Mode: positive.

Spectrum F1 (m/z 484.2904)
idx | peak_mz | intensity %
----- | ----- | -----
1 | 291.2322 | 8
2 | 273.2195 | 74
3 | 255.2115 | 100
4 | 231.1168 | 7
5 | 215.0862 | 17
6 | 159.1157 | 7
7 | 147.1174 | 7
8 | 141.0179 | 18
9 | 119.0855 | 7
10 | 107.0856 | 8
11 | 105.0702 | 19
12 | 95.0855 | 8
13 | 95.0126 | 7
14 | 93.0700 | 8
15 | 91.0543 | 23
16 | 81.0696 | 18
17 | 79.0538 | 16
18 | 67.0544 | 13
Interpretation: Low-mass fragments fit 147.1174 C11H15+, 119.0855 C9H11+, 107.0856 C8H11+, 105.0702 C8H9+, 95.0855 C7H11+, 95.0126 C5H3O2+, 93.0700 C7H9+, 91.0543 C7H7+, 81.0696 C6H9+, 79.0538 C6H7+, 67.0544 C5H7+. Commonly read as 91.0543 (benzyl or tropylium), though other structures fit. It comes off at 424 s.

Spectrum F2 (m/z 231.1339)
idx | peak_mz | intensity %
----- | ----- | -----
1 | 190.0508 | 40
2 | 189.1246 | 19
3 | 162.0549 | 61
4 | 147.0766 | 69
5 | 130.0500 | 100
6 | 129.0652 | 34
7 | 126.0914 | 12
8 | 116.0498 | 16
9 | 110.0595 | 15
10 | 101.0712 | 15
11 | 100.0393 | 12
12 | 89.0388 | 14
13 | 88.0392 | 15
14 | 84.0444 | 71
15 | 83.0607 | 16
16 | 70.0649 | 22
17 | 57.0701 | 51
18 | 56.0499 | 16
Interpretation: Low-mass fragments fit 147.0766 C5H11N2O3+, 130.0500 C5H8NO3+, 126.0914 C7H12NO+, 101.0712 C4H9N2O+, 100.0393 C4H6NO2+, 88.0392 C3H6NO2+, 84.0444 C4H6NO+, 83.0607 C4H7N2+, 70.0649 C4H8N+, 57.0701 C4H9+, 56.0499 C3H6N+. Commonly read as 84.0444 (glutamate or glutamine fragment), 70.0649 (proline immonium), though other structures fit. It comes off at 427 s.

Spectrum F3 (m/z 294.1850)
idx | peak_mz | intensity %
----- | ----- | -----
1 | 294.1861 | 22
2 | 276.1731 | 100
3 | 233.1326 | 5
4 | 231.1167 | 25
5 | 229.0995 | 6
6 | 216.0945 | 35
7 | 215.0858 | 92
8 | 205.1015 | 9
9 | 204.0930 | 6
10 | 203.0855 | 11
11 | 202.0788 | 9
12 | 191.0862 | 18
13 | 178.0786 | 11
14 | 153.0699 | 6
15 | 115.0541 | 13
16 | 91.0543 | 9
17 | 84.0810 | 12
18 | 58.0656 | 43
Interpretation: Low-mass fragments fit 115.0541 C9H7+, 91.0543 C7H7+, 84.0810 C5H10N+, 58.0656 C3H8N+. It comes off at 432 s.

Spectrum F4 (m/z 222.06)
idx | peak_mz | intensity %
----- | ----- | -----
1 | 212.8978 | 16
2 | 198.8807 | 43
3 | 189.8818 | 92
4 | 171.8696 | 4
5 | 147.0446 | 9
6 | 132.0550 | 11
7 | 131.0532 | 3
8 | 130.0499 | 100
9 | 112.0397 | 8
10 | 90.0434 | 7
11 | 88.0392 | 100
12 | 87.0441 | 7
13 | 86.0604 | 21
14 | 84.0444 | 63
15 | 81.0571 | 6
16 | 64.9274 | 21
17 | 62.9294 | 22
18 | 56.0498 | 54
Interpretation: Low-mass fragments fit 130.0499 C5H8NO3+, 112.0397 C5H6NO2+, 88.0392 C3H6NO2+, 87.0441 C4H7O2+, 86.0604 C4H8NO+, 84.0444 C4H6NO+, 56.0498 C3H6N+. Commonly read as 84.0444 (glutamate or glutamine fragment), though other structures fit. It comes off at 436 s.

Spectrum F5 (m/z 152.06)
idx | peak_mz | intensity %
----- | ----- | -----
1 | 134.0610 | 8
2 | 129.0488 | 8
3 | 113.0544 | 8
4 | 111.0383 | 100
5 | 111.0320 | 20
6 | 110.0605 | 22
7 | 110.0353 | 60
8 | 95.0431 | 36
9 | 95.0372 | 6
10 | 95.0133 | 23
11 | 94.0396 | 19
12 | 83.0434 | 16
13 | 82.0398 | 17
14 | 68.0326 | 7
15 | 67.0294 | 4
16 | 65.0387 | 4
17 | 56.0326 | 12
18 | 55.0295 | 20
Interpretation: Low-mass fragments fit 110.0605 C6H8NO+, 95.0133 C5H3O2+. It comes off at 442 s.

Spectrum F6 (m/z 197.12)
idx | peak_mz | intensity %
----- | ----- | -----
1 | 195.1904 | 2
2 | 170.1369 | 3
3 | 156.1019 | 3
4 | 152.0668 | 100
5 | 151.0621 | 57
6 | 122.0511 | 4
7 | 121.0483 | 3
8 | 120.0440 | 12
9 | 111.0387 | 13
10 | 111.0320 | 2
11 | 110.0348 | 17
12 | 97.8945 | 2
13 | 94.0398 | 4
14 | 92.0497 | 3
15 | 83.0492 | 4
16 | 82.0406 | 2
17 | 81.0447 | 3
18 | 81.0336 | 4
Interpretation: No confident match or formula. It comes off at 443 s.

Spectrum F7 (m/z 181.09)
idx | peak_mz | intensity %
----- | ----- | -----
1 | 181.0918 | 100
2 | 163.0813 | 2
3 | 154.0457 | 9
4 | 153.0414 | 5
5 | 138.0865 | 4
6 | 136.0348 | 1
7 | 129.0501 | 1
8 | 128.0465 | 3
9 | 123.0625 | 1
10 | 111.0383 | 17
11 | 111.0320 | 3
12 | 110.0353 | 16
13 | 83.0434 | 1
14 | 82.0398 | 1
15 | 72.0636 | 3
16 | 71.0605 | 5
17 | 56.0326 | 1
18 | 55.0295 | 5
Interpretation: Unknown. It comes off at 447 s.

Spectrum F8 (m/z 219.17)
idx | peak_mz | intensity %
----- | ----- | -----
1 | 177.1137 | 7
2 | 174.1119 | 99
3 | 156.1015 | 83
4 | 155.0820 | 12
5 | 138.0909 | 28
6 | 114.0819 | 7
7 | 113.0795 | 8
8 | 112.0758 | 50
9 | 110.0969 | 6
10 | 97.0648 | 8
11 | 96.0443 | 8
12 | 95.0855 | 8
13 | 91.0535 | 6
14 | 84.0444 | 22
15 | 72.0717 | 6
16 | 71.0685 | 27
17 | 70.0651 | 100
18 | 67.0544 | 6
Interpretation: Low-mass fragments fit 97.0648 C6H9O+, 95.0855 C7H11+, 70.0651 C4H8N+. Commonly read as 70.0651 (proline immonium), though other structures fit. It comes off at 451 s.

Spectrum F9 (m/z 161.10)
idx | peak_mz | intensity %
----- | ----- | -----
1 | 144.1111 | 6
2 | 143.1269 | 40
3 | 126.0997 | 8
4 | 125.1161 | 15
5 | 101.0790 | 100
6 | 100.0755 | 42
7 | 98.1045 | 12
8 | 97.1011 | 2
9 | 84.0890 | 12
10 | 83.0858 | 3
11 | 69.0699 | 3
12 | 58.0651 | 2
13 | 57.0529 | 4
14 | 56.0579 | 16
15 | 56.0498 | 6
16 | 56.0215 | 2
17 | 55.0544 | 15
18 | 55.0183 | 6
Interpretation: Ion formula C7H14NO3+; adduct and structure open. The selected precursor is its M+1 isotope peak. It comes off at 479 s.

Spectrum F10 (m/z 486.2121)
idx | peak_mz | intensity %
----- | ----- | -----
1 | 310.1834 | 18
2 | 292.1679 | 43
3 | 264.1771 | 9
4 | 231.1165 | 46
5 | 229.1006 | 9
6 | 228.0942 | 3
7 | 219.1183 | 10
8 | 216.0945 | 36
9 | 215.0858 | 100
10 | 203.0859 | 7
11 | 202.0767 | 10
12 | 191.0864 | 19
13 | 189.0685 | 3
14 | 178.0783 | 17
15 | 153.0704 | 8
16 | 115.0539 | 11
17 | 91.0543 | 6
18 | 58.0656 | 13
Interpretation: Low-mass fragments fit 153.0704 C12H9+, 115.0539 C9H7+, 91.0543 C7H7+, 58.0656 C3H8N+. It comes off at 479 s.

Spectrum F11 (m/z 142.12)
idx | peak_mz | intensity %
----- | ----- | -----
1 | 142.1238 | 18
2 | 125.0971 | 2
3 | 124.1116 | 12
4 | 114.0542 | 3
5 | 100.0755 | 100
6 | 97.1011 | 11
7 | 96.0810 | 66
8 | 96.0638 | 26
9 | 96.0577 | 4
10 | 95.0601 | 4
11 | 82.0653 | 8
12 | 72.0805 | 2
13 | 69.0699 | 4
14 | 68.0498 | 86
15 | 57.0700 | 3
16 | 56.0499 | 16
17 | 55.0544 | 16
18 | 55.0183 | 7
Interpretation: Low-mass fragments fit 96.0810 C6H10N+, 82.0653 C5H8N+, 68.0498 C4H6N+. It comes off at 483 s.

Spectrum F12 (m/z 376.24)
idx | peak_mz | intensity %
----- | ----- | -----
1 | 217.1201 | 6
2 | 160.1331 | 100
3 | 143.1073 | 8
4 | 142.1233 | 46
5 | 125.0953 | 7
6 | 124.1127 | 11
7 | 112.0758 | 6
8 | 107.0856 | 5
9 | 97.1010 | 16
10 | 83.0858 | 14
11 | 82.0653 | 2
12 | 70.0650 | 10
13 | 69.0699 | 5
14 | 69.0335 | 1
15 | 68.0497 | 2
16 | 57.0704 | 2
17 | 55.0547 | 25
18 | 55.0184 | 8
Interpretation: Low-mass fragments fit 160.1331 C8H18NO2+, 142.1233 C8H16NO+, 124.1127 C8H14N+, 112.0758 C6H10NO+, 107.0856 C8H11+, 97.1010 C7H13+, 83.0858 C6H11+, 70.0650 C4H8N+, 55.0547 C4H7+, 55.0184 C3H3O+. It comes off at 483 s.

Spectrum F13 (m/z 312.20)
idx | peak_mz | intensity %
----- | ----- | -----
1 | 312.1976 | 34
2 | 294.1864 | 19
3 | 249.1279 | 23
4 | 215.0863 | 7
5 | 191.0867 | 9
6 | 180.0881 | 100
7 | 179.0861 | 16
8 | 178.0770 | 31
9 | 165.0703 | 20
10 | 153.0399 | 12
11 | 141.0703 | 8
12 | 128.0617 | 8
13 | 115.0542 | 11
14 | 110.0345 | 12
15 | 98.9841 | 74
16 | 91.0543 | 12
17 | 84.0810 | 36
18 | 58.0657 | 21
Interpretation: Low-mass fragments fit 110.0345 C4H4N3O+, 91.0543 C7H7+, 84.0810 C5H10N+, 58.0657 C3H8N+. Commonly read as 84.0810 (lysine or pipecolate immonium), though other structures fit. It comes off at 488 s.

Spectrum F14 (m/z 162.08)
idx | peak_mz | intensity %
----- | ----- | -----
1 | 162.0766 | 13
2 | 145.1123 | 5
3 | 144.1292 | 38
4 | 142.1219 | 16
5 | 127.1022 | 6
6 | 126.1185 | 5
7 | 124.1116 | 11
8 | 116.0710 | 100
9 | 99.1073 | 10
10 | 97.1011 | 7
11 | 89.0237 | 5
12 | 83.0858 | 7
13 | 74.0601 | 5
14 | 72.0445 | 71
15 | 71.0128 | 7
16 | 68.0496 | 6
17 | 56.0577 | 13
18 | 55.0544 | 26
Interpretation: Low-mass fragments fit 97.1011 C7H13+, 83.0858 C6H11+, 68.0496 C4H6N+, 55.0544 C4H7+. It comes off at 491 s.

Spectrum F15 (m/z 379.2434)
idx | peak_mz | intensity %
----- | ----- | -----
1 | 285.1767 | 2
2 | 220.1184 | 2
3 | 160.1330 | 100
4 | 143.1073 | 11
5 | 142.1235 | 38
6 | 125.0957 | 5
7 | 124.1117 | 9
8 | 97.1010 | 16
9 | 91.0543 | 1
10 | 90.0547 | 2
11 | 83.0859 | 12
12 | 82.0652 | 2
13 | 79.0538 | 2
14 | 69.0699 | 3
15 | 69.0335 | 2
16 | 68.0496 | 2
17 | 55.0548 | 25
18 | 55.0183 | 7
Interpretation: Low-mass fragments fit 160.1330 C8H18NO2+, 143.1073 C8H15O2+, 125.0957 C8H13O+, 124.1117 C8H14N+, 97.1010 C7H13+, 83.0859 C6H11+, 55.0548 C4H7+, 55.0183 C3H3O+. It comes off at 491 s.

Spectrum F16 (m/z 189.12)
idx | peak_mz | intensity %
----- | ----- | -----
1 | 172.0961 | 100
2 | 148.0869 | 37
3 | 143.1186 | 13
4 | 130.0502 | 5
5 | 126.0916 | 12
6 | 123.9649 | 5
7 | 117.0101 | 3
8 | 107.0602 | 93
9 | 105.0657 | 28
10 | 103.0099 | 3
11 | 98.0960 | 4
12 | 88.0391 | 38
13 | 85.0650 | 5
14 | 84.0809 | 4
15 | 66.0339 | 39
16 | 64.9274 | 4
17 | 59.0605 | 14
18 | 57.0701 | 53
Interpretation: Unassigned. It comes off at 492 s.

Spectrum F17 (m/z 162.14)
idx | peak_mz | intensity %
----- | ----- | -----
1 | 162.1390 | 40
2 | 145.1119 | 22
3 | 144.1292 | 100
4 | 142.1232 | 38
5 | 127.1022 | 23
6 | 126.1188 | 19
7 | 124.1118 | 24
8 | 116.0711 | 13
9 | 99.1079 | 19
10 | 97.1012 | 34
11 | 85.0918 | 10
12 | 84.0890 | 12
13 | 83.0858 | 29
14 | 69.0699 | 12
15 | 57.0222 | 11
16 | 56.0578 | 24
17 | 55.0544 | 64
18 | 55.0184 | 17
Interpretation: Ion formula C8H18NO2+; adduct and structure open. The selected precursor is its M+2 isotope peak. It comes off at 498 s.

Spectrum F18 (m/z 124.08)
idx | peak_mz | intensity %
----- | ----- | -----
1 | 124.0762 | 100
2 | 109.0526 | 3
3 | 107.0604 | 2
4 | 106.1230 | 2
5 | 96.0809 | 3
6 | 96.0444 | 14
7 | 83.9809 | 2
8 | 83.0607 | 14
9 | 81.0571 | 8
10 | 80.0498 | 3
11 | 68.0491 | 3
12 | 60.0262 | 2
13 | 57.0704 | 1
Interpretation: Unassigned. It comes off at 500 s.

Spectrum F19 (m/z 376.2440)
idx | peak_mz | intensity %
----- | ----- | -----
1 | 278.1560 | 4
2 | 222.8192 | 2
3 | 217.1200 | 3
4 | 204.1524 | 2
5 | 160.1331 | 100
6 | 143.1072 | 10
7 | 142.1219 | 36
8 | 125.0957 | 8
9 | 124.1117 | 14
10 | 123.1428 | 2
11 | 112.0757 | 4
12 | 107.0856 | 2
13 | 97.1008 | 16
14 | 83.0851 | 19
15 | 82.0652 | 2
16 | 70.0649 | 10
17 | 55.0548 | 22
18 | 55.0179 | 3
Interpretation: Low-mass fragments fit 160.1331 C8H18NO2+, 143.1072 C8H15O2+, 125.0957 C8H13O+, 124.1117 C8H14N+, 97.1008 C7H13+, 83.0851 C6H11+, 70.0649 C4H8N+, 55.0548 C4H7+. It comes off at 500 s.

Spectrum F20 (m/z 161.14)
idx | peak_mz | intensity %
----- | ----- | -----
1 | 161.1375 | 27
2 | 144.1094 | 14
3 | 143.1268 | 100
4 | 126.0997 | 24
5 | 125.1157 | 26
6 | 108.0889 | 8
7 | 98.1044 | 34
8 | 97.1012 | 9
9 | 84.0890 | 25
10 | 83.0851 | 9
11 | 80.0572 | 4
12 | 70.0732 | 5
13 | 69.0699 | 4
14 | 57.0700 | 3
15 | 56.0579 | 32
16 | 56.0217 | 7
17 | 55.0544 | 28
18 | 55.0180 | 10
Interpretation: No confident match or formula. It comes off at 501 s.

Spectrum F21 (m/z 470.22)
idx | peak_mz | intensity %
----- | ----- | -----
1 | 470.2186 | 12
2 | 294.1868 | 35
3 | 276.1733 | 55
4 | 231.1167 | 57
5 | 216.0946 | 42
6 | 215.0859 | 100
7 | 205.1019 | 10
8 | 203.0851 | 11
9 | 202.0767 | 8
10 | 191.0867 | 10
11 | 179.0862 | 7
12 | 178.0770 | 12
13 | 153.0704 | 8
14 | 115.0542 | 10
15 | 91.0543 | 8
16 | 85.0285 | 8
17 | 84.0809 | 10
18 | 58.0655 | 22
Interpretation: Low-mass fragments fit 153.0704 C12H9+, 115.0542 C9H7+, 91.0543 C7H7+, 85.0285 C4H5O2+, 84.0809 C5H10N+, 58.0655 C3H8N+. It comes off at 501 s.

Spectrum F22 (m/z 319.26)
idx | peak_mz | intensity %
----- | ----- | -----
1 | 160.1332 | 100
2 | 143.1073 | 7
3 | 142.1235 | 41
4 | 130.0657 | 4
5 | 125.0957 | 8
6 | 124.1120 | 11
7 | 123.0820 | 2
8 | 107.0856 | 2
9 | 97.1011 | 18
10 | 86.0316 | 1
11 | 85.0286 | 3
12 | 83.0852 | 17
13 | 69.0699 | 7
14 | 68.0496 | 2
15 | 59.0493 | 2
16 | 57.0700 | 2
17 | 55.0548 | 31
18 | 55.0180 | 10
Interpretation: The ion at 160.1332 would be the monomer if this is a proton-bound dimer. Low-mass fragments fit 160.1332 C8H18NO2+, 143.1073 C8H15O2+, 125.0957 C8H13O+, 97.1011 C7H13+, 83.0852 C6H11+, 69.0699 C5H9+, 55.0548 C4H7+, 55.0180 C3H3O+. It comes off at 501 s.

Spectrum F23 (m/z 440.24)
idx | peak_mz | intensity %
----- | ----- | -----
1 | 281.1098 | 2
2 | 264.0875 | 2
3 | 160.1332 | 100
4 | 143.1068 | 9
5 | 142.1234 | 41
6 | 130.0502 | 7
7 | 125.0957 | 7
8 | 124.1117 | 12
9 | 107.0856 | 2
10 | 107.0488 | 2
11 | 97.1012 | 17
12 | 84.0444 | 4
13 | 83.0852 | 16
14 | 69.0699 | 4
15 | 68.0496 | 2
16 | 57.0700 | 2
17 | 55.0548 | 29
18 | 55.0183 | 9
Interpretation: Low-mass fragments fit 160.1332 C8H18NO2+, 143.1068 C8H15O2+, 130.0502 C5H8NO3+, 125.0957 C8H13O+, 124.1117 C8H14N+, 97.1012 C7H13+, 83.0852 C6H11+, 55.0548 C4H7+, 55.0183 C3H3O+. It comes off at 503 s.

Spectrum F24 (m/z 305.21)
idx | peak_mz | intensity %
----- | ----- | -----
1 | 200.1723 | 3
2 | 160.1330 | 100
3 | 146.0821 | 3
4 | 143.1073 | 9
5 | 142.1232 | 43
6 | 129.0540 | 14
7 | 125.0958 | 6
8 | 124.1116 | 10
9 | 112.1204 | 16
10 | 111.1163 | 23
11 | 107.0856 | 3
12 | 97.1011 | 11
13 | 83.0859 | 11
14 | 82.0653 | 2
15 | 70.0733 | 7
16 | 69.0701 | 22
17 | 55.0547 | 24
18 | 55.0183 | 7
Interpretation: Low-mass fragments fit 143.1073 C8H15O2+, 142.1232 C8H16NO+, 125.0958 C8H13O+, 124.1116 C8H14N+, 111.1163 C8H15+, 97.1011 C7H13+, 83.0859 C6H11+, 69.0701 C5H9+, 55.0547 C4H7+, 55.0183 C3H3O+. It comes off at 506 s.

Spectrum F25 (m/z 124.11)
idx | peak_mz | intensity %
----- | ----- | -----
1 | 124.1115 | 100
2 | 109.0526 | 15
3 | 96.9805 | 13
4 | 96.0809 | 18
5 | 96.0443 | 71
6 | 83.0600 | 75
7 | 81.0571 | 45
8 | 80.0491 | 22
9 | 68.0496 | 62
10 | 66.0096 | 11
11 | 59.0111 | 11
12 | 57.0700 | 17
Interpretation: Low-mass fragments fit 80.0491 C5H6N+, 57.0700 C4H9+. It comes off at 507 s.

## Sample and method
Species: Homo sapiens
Acquired on: Q Exactive
Preparation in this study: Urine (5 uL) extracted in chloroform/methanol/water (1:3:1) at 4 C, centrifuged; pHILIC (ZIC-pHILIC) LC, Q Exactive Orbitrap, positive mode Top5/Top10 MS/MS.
Smoking: NonSmoker
Method: pHILIC, Q Exactive, positive mode MS/MS
Extract: chloroform/methanol/water (1:3:1)
Clinical group: resistant hypertension patients
Material: urine
Data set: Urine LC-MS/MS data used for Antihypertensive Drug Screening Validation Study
